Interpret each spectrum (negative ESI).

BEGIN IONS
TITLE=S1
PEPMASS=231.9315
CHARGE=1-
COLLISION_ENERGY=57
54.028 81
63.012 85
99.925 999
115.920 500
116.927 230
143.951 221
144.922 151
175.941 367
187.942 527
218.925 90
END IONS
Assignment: Likely inorganic or metal-containing ion. Retention time: 177 s.

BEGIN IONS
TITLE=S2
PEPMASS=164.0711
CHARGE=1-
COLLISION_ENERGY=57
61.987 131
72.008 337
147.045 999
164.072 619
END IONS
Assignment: Ion formula C9H10NO2-; adduct and structure open. This scan alone may not settle the call. Retention time: 178 s.
Annotated peaks: 164.072: C9H10NO2- (precursor) | 147.045: C9H7O2-

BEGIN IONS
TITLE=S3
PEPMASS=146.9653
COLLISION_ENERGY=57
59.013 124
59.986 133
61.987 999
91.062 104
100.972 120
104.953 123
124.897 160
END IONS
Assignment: Likely inorganic or metal-containing ion. The spectrum may be mixed. Retention time: 178 s.

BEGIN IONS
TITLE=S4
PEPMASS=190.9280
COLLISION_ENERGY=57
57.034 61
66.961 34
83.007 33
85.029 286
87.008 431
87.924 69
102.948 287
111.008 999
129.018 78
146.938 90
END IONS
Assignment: Likely inorganic or metal-containing ion. The spectrum may be mixed. Retention time: 179 s.

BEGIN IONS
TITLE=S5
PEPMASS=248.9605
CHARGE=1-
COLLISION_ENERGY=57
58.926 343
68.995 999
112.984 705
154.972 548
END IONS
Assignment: Likely inorganic or metal-containing ion. Retention time: 179 s.

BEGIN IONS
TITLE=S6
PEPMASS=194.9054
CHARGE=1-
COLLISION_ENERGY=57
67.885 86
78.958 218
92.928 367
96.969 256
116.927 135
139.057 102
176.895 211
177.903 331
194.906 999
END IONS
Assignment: Likely inorganic or metal-containing ion. The spectrum may be mixed. Retention time: 179 s.

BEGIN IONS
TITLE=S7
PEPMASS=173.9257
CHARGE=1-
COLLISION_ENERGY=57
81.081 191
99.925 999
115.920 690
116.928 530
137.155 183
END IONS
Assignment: Likely metal adduct ion. Retention time: 180 s.

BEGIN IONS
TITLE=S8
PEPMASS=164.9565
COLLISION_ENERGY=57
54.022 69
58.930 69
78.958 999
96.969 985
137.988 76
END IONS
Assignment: Likely inorganic or metal-containing ion. Retention time: 181 s.

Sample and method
MS platform: Thermo Q Exactive HF hybrid Orbitrap
Run type: blank
Dataset: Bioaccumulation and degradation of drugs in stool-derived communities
